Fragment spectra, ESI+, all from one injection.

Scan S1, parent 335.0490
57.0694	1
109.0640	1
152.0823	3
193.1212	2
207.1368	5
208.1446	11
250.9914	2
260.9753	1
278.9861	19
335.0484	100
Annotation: Losses from the precursor: C4H8 to 278.9861. Small ions: 109.0640 C7H9O+. tR 538 s.

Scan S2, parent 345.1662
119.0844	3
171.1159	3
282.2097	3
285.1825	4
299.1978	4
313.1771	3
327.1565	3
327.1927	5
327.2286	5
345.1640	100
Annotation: Ion formula C18H26NaO5+; adduct and structure open. This ion alone may not settle the call. tR 552 s.

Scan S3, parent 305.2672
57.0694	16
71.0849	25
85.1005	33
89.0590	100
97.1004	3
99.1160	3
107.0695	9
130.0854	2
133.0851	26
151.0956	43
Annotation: [M+H]+ of C17H36O4; probably 2-[2-(2-undecoxyethoxy)ethoxy]ethanol, CCCCCCCCCCCOCCOCCOCCO or a near isomer. Class: Organooxygen compounds. tR 583 s.
Peaks:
  m/z 151.0956 C6H15O4+ (loss of C11H22)
  m/z 107.0695 C4H11O3+ (loss of C13H26O)
  m/z 85.1005 C6H13+
  m/z 71.0849 C5H11+
  m/z 57.0694 C4H9+
Structure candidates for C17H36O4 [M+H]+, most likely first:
  2-[2-(2-undecoxyethoxy)ethoxy]ethanol, CCCCCCCCCCCOCCOCCOCCO (71%)
  2-[2-[2-(2-methyldecoxy)ethoxy]ethoxy]ethanol, CCCCCCCCC(C)COCCOCCOCCO (4%)
  not listed (25%)

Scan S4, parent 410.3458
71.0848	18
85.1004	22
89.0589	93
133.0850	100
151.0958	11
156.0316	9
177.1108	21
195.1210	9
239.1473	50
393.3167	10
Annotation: Tentatively 2-[2-[2-[2-(2-undecoxyethoxy)ethoxy]ethoxy]ethoxy]ethanol, CCCCCCCCCCCOCCOCCOCCOCCOCCO or a related isomer (C21H44O6, [M+NH4]+). Class: Organooxygen compounds. tR 584 s.
Peaks:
  m/z 239.1473 C10H23O6+ (loss of C11H25N)
  m/z 195.1210 C8H19O5+
  m/z 151.0958 C6H15O4+
  m/z 85.1004 C6H13+
  m/z 71.0848 C5H11+
Structure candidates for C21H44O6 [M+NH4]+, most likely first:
  2-[2-[2-[2-(2-undecoxyethoxy)ethoxy]ethoxy]ethoxy]ethanol, CCCCCCCCCCCOCCOCCOCCOCCOCCO (65%)
  CC(C)CCCCCCCCOCCOCCOCCOCCOCCO (5%)
  not listed (30%)

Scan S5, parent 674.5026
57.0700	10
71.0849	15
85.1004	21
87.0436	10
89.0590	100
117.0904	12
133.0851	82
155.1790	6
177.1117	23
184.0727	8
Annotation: Tentatively CCCCCCCCCCCOCCOCCOCCOCCOCCOCCOCCOCCOCCOCCOCCO or a related isomer (C33H68O12, [M+NH4]+). Class: Organooxygen compounds. tR 586 s.
Peaks:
  m/z 177.1117 C8H17O4+
  m/z 155.1790 C11H23+
  m/z 133.0851 C6H13O3+
  m/z 117.0904 C6H13O2+
  m/z 89.0590 C4H9O2+
  m/z 87.0436 C4H7O2+
  m/z 85.1004 C6H13+
  m/z 71.0849 C5H11+
  m/z 57.0700 C4H9+
Structure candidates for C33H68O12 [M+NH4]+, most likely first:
  CCCCCCCCCCCOCCOCCOCCOCCOCCOCCOCCOCCOCCOCCOCCO (64%)
  not listed (36%)

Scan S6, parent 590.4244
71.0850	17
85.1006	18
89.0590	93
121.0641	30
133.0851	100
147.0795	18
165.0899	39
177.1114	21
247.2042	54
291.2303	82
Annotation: Tentatively CCCCCCCCCc1ccc(OCCOCCOCCOCCOCCOCCOCCOCCO)cc1 or a related isomer (C31H56O9, [M+NH4]+). Class: Phenol ethers. tR 652 s.
Peaks:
  m/z 291.2303 C19H31O2+
  m/z 247.2042 C17H27O+
  m/z 165.0899 C10H13O2+
  m/z 147.0795 C10H11O+
  m/z 121.0641 C8H9O+
  m/z 85.1006 C6H13+
  m/z 71.0850 C5H11+
Structure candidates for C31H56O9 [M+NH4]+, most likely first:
  CCCCCCCCCc1ccc(OCCOCCOCCOCCOCCOCCOCCOCCO)cc1 (30%)
  CCCCCCC(C)(C)c1ccc(OCCOCCOCCOCCOCCOCCOCCOCCO)cc1 (20%)
  not listed (50%)

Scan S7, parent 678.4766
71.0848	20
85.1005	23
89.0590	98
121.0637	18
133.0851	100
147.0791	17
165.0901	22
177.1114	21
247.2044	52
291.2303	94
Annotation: Tentatively CC(C)CCCCCCc1ccc(OCCOCCOCCOCCOCCOCCOCCOCCOCCOCCO)cc1 or a related isomer (C35H64O11, [M+NH4]+). tR 654 s.
Peaks:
  m/z 291.2303 C19H31O2+
  m/z 247.2044 C17H27O+
  m/z 177.1114 C8H17O4+
  m/z 165.0901 C10H13O2+
  m/z 147.0791 C10H11O+
  m/z 133.0851 C6H13O3+
  m/z 121.0637 C8H9O+
  m/z 89.0590 C4H9O2+
  m/z 85.1005 C6H13+
  m/z 71.0848 C5H11+
Structure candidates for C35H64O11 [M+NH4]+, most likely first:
  CCCCCCCCCc1ccc(OCCOCCOCCOCCOCCOCCOCCOCCOCCOCCO)cc1 (29%)
  CCCCCCC(C)(C)c1ccc(OCCOCCOCCOCCOCCOCCOCCOCCOCCOCCO)cc1 (14%)
  CC(C)C(C)CC(C)(C)c1ccc(OCCOCCOCCOCCOCCOCCOCCOCCOCCOCCO)cc1 (6%)
  CC(C)CCCCCCc1ccc(OCCOCCOCCOCCOCCOCCOCCOCCOCCOCCO)cc1 (3%)
  not listed (48%)

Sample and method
Source given for the study: environmental samples
Acquired on: LTQ Orbitrap Elite
Study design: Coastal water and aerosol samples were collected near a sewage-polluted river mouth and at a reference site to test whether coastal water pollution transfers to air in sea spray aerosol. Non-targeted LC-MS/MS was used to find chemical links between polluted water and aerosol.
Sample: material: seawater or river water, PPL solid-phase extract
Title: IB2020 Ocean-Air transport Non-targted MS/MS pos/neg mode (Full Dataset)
